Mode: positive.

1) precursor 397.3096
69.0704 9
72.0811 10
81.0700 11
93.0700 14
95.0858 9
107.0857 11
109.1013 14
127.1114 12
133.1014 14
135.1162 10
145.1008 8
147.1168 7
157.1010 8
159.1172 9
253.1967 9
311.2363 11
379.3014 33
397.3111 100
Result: Composition C27H41O2+; not identified further. tR 254 s.
Assigned peaks: 69.0704 C5H9+ | 81.0700 C6H9+ | 93.0700 C7H9+ | 95.0858 C7H11+ | 107.0857 C8H11+ | 109.1013 C8H13+ | 127.1114 C8H15O+ | 133.1014 C10H13+ | 135.1162 C10H15+ | 145.1008 C11H13+ | 147.1168 C11H15+ | 157.1010 C12H13+ | 159.1172 C12H15+ | 311.2363 C22H31O+ (loss of C5H10O) | 397.3111 C27H41O2+ precursor
Structure candidates, most likely first: Calcitetrol, C=C1C(=CC=C2CCCC3(C)C2CCC3C(C)CCC(O)C(C)(C)O)CC(O)CC1O as [M+H-2H2O]+, p=0.19 | C=C1CCC(O)(O)CC1=CC=C1CCCC2(C)C1CCC2C(C)CCC(=O)C(C)C as [M+H-H2O]+, p=0.06 | CC(C)C(=O)C=CC(C)(O)C1CCC2C3CC=C4CC(O)CCC4(C)C3CCC21C as [M+H-H2O]+, p=0.06 | CC(C)C(=O)C=CC(C)C1CCC2C3C(O)C=C4CC(O)CCC4(C)C3CCC12C as [M+H-H2O]+, p=0.06 | C=C1CCC(O)CC1=CC=C1CCCC2(C)C1CCC2C(C)C=CC(=O)C(C)C as [M+H]+, p=0.04 | something else, p=0.59

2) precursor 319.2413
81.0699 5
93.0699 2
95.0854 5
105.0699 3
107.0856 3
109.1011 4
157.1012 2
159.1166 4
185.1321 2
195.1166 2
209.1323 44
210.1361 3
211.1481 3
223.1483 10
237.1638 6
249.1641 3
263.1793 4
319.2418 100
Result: Ion formula probably C24H31+. This scan alone may not settle the call. tR 256 s.
Assigned peaks: 81.0699 C6H9+ | 93.0699 C7H9+ | 95.0854 C7H11+ | 105.0699 C8H9+ | 107.0856 C8H11+ | 109.1011 C8H13+ | 157.1012 C12H13+ | 159.1166 C12H15+ | 185.1321 C14H17+ | 195.1166 C15H15+ | 209.1323 C16H17+ | 211.1481 C16H19+ | 223.1483 C17H19+ (loss of C7H12) | 237.1638 C18H21+ (loss of C6H10) | 249.1641 C19H21+ (loss of C5H10) | 263.1793 C20H23+ (loss of C4H8) | 319.2418 C24H31+ precursor

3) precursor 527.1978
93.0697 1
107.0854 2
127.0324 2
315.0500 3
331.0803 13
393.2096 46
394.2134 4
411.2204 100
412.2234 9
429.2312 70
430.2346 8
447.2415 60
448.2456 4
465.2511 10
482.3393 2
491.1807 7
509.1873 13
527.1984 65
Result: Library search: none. No formula scored well. Neutral losses: H2O to 509.1873, SO3 to 447.2415. tR 257 s.

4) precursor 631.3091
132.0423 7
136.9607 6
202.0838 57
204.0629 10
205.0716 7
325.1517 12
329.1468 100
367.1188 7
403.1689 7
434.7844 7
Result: Ion formula probably C33H44N4NaO7+. tR 255 s.
Assigned peaks: 132.0423 C6H7NNaO+ | 202.0838 C10H13NNaO2+ | 204.0629 C9H11NNaO3+ | 367.1188 C21H19O6+
Structure candidates for C33H44N4O7 [M+Na]+, most likely first: CCC1=C(C)C(Cc2[nH]c(Cc3[nH]c(CC4NC(=O)C(C)=C4CCO)c(C)c3CCC(=O)O)c(CCC(=O)O)c2C)NC1=O, p=0.25 | something else, p=0.75

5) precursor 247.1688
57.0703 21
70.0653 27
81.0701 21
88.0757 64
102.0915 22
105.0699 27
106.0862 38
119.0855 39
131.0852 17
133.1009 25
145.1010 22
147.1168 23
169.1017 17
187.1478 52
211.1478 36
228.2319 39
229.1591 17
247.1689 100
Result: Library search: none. No formula scored well. Neutral losses: H2O to 229.1591, 2 H2O to 211.1478, C2H4O2 to 187.1478. Small ions: 147.1168 C11H15+, 145.1010 C11H13+, 133.1009 C10H13+, 131.0852 C10H11+, 119.0855 C9H11+, 105.0699 C8H9+, 81.0701 C6H9+, 70.0653 C4H8N+, 57.0703 C4H9+. Possible markers: 70.0653 (proline immonium). tR 257 s.

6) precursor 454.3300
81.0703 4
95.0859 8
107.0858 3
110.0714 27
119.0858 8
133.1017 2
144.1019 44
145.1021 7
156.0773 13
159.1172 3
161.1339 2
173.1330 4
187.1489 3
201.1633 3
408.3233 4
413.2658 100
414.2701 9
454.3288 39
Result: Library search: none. No formula scored well. Small ions: 144.1019 C7H14NO2+, 119.0858 C9H11+, 110.0714 C5H8N3+, 95.0859 C7H11+. Possible markers: 110.0714 (histidine immonium). tR 260 s.

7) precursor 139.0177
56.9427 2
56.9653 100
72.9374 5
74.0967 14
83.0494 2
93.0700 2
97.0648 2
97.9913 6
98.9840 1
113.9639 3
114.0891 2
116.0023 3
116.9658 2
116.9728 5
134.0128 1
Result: Likely inorganic or metal-containing ion. tR 264 s.

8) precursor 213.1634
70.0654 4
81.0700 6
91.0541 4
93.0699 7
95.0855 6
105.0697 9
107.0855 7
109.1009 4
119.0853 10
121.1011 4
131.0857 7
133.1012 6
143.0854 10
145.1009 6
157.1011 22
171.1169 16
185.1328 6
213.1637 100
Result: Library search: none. No formula scored well. Neutral losses: C2H4 to 185.1328, C3H6 to 171.1169, C4H8 to 157.1011, C5H8 to 145.1009. Small ions: 171.1169 C13H15+, 157.1011 C12H13+, 145.1009 C11H13+, 143.0854 C11H11+, 133.1012 C10H13+, 131.0857 C10H11+, 121.1011 C9H13+, 119.0853 C9H11+, 109.1009 C8H13+, 107.0855 C8H11+, 105.0697 C8H9+, 95.0855 C7H11+, 93.0699 C7H9+, 91.0541 C7H7+, 81.0700 C6H9+. Possible markers: 91.0541 (benzyl or tropylium). tR 257 s.

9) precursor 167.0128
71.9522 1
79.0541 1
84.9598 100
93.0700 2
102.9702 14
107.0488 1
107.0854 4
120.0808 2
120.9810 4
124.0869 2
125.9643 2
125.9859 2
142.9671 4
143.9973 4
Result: Probably not a sample metabolite as such: calcium adduct ion, CaC5H7N2O2+. tR 255 s.

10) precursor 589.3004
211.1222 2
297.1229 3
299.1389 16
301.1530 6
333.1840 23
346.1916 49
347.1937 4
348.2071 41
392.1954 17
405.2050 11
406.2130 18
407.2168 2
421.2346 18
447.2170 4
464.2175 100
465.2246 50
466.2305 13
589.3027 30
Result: C33H41N4O6+; most likely C33H40N4O6 as [M+H]+. No structure assigned. Class: Tetrapyrroles and derivatives. tR 260 s.
Assigned peaks: 299.1389 C17H19N2O3+ | 333.1840 C23H25O2+ | 346.1916 C22H24N3O+ | 348.2071 C22H26N3O+ | 392.1954 C23H26N3O3+ | 405.2050 C26H29O4+ | 406.2130 C24H28N3O3+ | 421.2346 C22H33N2O6+ | 464.2175 C26H30N3O5+ | 465.2246 C26H31N3O5+• | 589.3027 C33H41N4O6+ precursor
Structure candidates for C33H40N4O6 [M+H]+, most likely first: CC=C1C(=CC2=NC(=Cc3[nH]c(CC4NC(=O)C(CC)=C4C)c(C)c3CCC(=O)O)C(CCC(=O)O)=C2C)NC(=O)C1C (in silico), p=0.10 | something else, p=0.90

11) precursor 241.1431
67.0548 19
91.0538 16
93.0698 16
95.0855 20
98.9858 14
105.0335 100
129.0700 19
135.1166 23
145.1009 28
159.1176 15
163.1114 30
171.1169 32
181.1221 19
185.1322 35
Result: Ion formula probably C13H21O4+. tR 260 s.
Assigned peaks: 67.0548 C5H7+ | 91.0538 C7H7+ | 93.0698 C7H9+ | 95.0855 C7H11+ | 105.0335 C7H5O+ | 129.0700 C10H9+ | 135.1166 C10H15+ | 145.1009 C11H13+ (loss of C2H8O4) | 159.1176 C12H15+ (loss of CH6O4) | 163.1114 C11H15O+ (loss of C2H6O3) | 181.1221 C11H17O2+ (loss of C2H4O2)

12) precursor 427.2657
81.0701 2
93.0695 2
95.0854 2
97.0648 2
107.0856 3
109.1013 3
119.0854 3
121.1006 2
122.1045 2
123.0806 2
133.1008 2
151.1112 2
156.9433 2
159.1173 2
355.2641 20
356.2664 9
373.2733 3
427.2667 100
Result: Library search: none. No formula scored well. Small ions: 159.1173 C12H15+, 133.1008 C10H13+, 123.0806 C8H11O+, 121.1006 C9H13+, 119.0854 C9H11+, 109.1013 C8H13+, 107.0856 C8H11+, 97.0648 C6H9O+, 95.0854 C7H11+, 93.0695 C7H9+, 81.0701 C6H9+. tR 255 s.

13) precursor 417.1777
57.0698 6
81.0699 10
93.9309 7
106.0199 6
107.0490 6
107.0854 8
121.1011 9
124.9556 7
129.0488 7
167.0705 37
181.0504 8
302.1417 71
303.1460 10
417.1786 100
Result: Ion formula probably C23H26N2NaO4+. This scan alone may not settle the call. tR 261 s.
Assigned peaks: 57.0698 C4H9+ | 81.0699 C6H9+ | 107.0490 C7H7O+ | 107.0854 C8H11+ | 121.1011 C9H13+ | 167.0705 C9H11O3+ | 181.0504 C9H9O4+ | 302.1417 C20H18N2O+• | 417.1786 C23H26N2NaO4+ precursor

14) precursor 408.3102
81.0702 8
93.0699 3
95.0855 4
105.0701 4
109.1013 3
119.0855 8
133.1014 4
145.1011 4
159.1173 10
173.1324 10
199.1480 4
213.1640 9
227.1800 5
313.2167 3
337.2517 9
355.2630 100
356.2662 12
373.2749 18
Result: Tentatively 7alpha-hydroxy-3-oxo-5beta-cholan-24-oate, CC(CCC(=O)O)C1CCC2C3C(O)CC4CC(=O)CCC4(C)C3CCC12C or a related isomer (C24H38O4, [M+NH4]+). Class: Steroids and steroid derivatives. tR 258 s.
Assigned peaks: 81.0702 C6H9+ | 119.0855 C9H11+ | 133.1014 C10H13+ | 145.1011 C11H13+ | 159.1173 C12H15+ | 173.1324 C13H17+ | 199.1480 C15H19+ | 213.1640 C16H21+ | 337.2517 C24H33O+ (loss of H9NO3) | 355.2630 C24H35O2+ (loss of 2 H2O + NH3) | 373.2749 C24H37O3+ (loss of H2O + NH3)
Structure candidates for C24H38O4 [M+NH4]+, most likely first: Apocholic acid, CC(CCC(=O)O)C1CCC2=C3CCC4CC(O)CCC4(C)C3CC(O)C21C, p=0.30 | 7alpha-hydroxy-3-oxo-5beta-cholan-24-oate, CC(CCC(=O)O)C1CCC2C3C(O)CC4CC(=O)CCC4(C)C3CCC12C, p=0.12 | something else, p=0.58

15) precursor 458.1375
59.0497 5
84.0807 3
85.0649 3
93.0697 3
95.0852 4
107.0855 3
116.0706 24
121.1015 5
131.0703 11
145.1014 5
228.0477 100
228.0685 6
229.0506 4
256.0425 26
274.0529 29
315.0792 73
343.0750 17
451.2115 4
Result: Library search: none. Candidate ion formulas, none certain: C22H24N3O6S+ (score 0.60, explains 95%). The first would be C22H23N3O6S as [M+H]+. If C22H24N3O6S+: fragments: 343.0750 C17H15N2O4S+, 315.0792 C16H15N2O3S+, 274.0529 C14H12NO3S+, 256.0425 C14H10NO2S+, 228.0685 C10H14NO3S+, 228.0477 C13H10NOS+, 145.1014 C11H13+, 131.0703 C6H11O3+, 121.1015 C9H13+, 116.0706 C5H10NO2+, 95.0852 C7H11+, 59.0497 C3H7O+. tR 255 s.

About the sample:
Organism or sample type: Mus musculus
Mass spectrometer: Q Exactive
Sample metadata: treatment: BBS (control); material: stool; extract: methanol-water (1:1); method: C18 reverse phase, positive mode, Q Exactive; time: pre sleep deprivation; latitude and longitude as deposited: 42.06 N, 87.67 W; sleep: sleep deprivation; strain: C57BL/6N
Dataset: ONR Primary - Stool
